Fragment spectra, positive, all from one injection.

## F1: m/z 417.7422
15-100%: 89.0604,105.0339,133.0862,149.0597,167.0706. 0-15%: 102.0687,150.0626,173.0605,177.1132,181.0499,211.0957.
By mass alone: 167.0706 C9H11O3+, 133.0862 C6H13O3+. Often a marker: 133.0862 (polyethylene glycol unit); isomers are possible. Retention 3.8 min.

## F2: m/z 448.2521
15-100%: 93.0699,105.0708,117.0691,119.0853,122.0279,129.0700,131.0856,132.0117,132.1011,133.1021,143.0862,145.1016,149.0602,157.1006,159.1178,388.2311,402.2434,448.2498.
Mass differences fit C2H4O2 to 388.2311. By mass alone: 145.1016 C11H13+, 143.0862 C11H11+, 131.0856 C10H11+, 129.0700 C10H9+, 119.0853 C9H11+, 93.0699 C7H9+. Retention 6.0 min.

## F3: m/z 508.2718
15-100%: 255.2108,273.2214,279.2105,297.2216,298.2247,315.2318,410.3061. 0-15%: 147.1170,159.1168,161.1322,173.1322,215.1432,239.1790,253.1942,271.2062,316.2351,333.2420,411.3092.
By mass alone: 173.1322 C13H17+, 161.1322 C12H17+, 159.1168 C12H15+, 147.1170 C11H15+. Retention 4.6 min.

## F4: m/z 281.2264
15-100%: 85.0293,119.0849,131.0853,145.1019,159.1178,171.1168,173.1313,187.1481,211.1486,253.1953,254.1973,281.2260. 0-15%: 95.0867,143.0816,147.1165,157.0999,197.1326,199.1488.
Best ion formula, uncertain: C21H29+. Retention 4.7 min.
Peak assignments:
  m/z 119.0849 C9H11+
  m/z 131.0853 C10H11+
  m/z 145.1019 C11H13+
  m/z 147.1165 C11H15+
  m/z 159.1178 C12H15+
  m/z 171.1168 C13H15+
  m/z 187.1481 C14H19+ loss of C7H10
  m/z 197.1326 C15H17+ loss of C6H12
  m/z 199.1488 C15H19+ loss of C6H10
  m/z 211.1486 C16H19+ loss of C5H10
  m/z 253.1953 C19H25+ loss of C2H4
  m/z 281.2260 C21H29+ (precursor)

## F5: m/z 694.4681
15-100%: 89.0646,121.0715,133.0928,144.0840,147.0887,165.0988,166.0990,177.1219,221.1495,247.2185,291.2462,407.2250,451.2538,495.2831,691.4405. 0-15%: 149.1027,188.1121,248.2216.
Unassigned. Retention 7.0 min.

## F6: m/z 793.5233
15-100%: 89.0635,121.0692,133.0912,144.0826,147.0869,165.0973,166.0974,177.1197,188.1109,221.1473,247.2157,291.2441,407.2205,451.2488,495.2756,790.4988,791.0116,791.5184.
By mass alone: 166.0974 C8H12N3O+. Retention 6.9 min.

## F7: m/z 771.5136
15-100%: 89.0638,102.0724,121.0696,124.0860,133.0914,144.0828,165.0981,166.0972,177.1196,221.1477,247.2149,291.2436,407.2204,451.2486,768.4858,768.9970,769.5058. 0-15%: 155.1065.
By mass alone: 166.0972 C8H12N3O+, 155.1065 C9H15O2+. Retention 6.9 min.

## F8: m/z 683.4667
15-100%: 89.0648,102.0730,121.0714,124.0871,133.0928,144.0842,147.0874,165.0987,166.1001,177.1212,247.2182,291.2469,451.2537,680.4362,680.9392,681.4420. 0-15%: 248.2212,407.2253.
By mass alone: 124.0871 C6H10N3+. Retention 7.0 min.

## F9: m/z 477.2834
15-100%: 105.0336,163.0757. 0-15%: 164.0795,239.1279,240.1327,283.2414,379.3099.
Best ion formula, uncertain: C27H41O7+. A better scan would help confirm this. Retention 4.5 min.
Peak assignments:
  m/z 105.0336 C7H5O+
  m/z 163.0757 C10H11O2+
  m/z 239.1279 C13H19O4+
  m/z 283.2414 C21H31+

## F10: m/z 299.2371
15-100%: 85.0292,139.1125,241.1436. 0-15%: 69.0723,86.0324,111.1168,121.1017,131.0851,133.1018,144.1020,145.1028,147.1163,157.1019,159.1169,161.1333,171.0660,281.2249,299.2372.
Best ion formula, uncertain: C21H31O+. A better scan would help confirm this. Much of the strong signal is not assigned to this ion. Retention 4.2 min.

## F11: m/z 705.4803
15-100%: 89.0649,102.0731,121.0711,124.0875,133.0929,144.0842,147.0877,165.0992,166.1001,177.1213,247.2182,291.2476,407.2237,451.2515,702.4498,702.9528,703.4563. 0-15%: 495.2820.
By mass alone: 124.0875 C6H10N3+. Retention 7.0 min.

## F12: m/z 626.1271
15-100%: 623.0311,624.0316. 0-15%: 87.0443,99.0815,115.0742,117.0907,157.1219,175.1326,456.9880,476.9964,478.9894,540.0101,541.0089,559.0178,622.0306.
By mass alone: 117.0907 C6H13O2+, 87.0443 C4H7O2+. Retention 11.0 min.

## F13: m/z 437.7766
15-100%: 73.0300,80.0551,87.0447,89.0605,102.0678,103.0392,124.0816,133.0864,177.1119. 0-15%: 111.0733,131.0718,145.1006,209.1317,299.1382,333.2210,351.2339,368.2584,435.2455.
By mass alone: 133.0864 C6H13O3+, 103.0392 C4H7O3+, 87.0447 C4H7O2+. Often a marker: 133.0864 (polyethylene glycol unit); isomers are possible. Retention 3.8 min.

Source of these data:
Sample origin: Homo sapiens
MS platform: maXis
Preparation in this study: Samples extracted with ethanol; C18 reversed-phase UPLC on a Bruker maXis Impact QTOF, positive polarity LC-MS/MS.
Material: feces
Method: C18 RP-UPLC maXis Impact positive mode
Clinical group: healthy late preterm infant
Keywords: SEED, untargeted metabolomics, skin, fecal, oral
